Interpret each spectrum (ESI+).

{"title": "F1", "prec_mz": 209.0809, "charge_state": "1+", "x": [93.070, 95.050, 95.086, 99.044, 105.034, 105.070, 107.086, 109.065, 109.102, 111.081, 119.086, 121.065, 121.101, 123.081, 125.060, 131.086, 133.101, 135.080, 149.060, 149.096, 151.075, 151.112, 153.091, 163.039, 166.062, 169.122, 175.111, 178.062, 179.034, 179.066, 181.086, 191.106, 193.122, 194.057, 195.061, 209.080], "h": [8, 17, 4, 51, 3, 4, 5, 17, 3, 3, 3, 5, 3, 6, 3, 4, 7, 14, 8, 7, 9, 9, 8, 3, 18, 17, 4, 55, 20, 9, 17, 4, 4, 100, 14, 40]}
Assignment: Ion C11H13O4+, likely [M+H]+ of C11H12O4; structure open. Estimated probability 0.82. Eluted at 1.8 min.
Fragment ions: 209.080 = C11H13O4+ precursor; 194.057 = C10H10O4+•; 181.086 = C10H13O3+; 179.034 = C9H7O4+; 178.062 = C10H10O3+•; 166.062 = C9H10O3+•; 153.091 = C9H13O2+; 151.075 = C9H11O2+; 149.060 = C9H9O2+; 135.080 = C9H11O+; 131.086 = C10H11+; 121.065 = C8H9O+; 109.065 = C7H9O+; 107.086 = C8H11+; 99.044 = C5H7O2+; 95.086 = C7H11+; 95.050 = C6H7O+; 93.070 = C7H9+
Possible structures for C11H12O4 [M+H]+ (probability): 4,6,7-trimethoxy-1-benzofuran, COc1cc(OC)c2ccoc2c1OC, p=21%; 4,5,7-trimethoxy-2-benzofuran, COc1cc(OC)c2cocc2c1OC, p=4%; 4,5,6-trimethoxy-1-benzofuran, COc1cc2occc2c(OC)c1OC, p=4%; something else, p=71%

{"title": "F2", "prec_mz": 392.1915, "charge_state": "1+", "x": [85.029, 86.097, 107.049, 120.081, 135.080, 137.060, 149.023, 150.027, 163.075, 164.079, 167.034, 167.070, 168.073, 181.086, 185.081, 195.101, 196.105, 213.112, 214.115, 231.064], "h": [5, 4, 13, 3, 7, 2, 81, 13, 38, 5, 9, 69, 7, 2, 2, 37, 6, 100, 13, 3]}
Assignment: [M+NH4]+ of C17H26O9; a weak lead is Dihydrosyringin, COc1cc(CCCO)cc(OC)c1OC1OC(CO)C(O)C(O)C1O or something close to it. Estimated probability 0.62. Eluted at 1.8 min.
Fragment ions: 213.112 = C11H17O4+; 195.101 = C11H15O3+; 167.070 = C9H11O3+; 167.034 = C8H7O4+; 163.075 = C10H11O2+; 149.023 = C8H5O3+; 135.080 = C9H11O+; 107.049 = C7H7O+; 85.029 = C4H5O2+
Possible structures for C17H26O9 [M+NH4]+ (probability): Dihydrosyringin, COc1cc(CCCO)cc(OC)c1OC1OC(CO)C(O)C(O)C1O, p=62%; something else, p=38%

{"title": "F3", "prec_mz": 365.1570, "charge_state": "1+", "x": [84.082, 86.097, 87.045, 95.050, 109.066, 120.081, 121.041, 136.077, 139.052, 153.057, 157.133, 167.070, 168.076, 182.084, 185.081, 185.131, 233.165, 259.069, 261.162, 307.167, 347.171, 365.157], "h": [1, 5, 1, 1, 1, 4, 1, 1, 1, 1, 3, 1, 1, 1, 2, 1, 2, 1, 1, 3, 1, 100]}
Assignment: Small ions: 120.081 C8H10N+, 86.097 C5H12N+. Eluted at 1.8 min.

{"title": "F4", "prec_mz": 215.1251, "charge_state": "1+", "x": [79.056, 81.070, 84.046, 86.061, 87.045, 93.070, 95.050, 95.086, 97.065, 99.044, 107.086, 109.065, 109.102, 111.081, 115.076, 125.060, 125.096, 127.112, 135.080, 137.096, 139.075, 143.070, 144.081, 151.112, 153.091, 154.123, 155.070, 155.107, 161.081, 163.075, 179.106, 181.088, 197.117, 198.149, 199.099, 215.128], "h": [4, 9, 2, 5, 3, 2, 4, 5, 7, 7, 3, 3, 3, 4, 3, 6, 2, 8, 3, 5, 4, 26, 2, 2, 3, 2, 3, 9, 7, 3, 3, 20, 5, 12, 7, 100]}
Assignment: Small ions: 155.070 C8H11O3+. Eluted at 1.9 min.

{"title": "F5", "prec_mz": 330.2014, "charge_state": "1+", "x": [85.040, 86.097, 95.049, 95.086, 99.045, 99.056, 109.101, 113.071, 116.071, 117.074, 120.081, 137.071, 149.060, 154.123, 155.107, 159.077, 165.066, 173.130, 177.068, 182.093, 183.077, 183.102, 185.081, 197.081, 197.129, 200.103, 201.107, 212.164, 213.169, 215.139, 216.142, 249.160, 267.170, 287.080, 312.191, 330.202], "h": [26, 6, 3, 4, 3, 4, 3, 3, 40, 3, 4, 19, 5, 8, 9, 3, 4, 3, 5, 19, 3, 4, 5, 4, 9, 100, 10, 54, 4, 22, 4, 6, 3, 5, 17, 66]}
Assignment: Precursor loses H2O to 312.191. Tentative formulas, best first: C15H28N3O5+, score 0.81. If right, neutral C15H27N3O5, [M+H]+. Assuming C15H28N3O5+: fragment formulas: 312.191 C15H26N3O4+, 249.160 C14H21N2O2+, 215.139 C10H19N2O3+, 212.164 C12H22NO2+, 200.103 C8H14N3O3+, 197.129 C10H17N2O2+, 185.081 C9H13O4+, 182.093 C8H12N3O2+, 155.107 C9H15O2+, 154.123 C9H16NO+, 149.060 C9H9O2+, 137.071 C7H9N2O+, 116.071 C5H10NO2+, 99.056 C4H7N2O+, 95.086 C7H11+, 86.097 C5H12N+, 85.040 C3H5N2O+. Eluted at 1.9 min.

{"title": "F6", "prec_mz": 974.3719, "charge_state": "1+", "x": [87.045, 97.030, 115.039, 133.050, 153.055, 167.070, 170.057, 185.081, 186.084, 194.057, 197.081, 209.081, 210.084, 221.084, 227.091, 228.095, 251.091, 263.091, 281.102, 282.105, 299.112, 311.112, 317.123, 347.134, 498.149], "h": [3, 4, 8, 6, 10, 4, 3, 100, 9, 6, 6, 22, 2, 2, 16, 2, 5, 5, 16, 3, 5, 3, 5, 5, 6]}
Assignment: Ion formula probably C40H64NO26+. Estimated probability 0.67. Eluted at 1.9 min.
Fragment ions: 498.149 = C36H20NO2+; 347.134 = C15H23O9+; 317.123 = C14H21O8+; 299.112 = C14H19O7+; 281.102 = C14H17O6+; 263.091 = C14H15O5+; 251.091 = C13H15O5+; 227.091 = C11H15O5+; 209.081 = C11H13O4+; 197.081 = C10H13O4+; 185.081 = C9H13O4+; 167.070 = C9H11O3+; 153.055 = C8H9O3+; 133.050 = C5H9O4+; 115.039 = C5H7O3+

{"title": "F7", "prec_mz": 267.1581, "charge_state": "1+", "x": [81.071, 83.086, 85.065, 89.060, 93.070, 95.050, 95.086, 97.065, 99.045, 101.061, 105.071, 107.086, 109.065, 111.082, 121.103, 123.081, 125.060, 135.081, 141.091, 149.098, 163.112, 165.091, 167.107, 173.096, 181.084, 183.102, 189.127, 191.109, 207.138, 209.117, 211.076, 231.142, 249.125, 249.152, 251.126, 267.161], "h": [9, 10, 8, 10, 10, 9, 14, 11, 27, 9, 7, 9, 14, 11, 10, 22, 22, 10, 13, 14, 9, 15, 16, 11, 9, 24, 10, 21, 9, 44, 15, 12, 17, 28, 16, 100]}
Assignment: Precursor loses C2H4O2 to 207.138. Small ions: 163.112 C11H15O+, 141.091 C8H13O2+, 135.081 C9H11O+, 125.060 C7H9O2+, 109.065 C7H9O+, 107.086 C8H11+, 99.045 C5H7O2+, 97.065 C6H9O+, 95.086 C7H11+, 95.050 C6H7O+, 93.070 C7H9+, 89.060 C4H9O2+, 85.065 C5H9O+, 83.086 C6H11+, 81.071 C6H9+. Eluted at 2.0 min.

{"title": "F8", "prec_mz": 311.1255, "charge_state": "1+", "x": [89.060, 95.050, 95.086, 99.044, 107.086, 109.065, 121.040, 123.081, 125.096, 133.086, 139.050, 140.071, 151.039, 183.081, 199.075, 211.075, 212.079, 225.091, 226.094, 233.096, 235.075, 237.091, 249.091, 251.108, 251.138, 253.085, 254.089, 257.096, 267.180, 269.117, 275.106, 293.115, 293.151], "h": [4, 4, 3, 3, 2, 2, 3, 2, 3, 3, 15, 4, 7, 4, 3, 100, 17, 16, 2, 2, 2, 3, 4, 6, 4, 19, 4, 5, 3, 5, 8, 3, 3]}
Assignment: Small ions: 139.050 C6H7N2O2+. Tentative formulas, best first: C11H23N2O6S+, score 0.26. Eluted at 2.0 min.

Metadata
Sample origin: Homo sapiens
Instrument: Q Exactive
Preparation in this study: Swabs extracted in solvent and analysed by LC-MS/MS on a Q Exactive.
Sample: material: skin swab
Data set: MS Group 3 through 3
Repository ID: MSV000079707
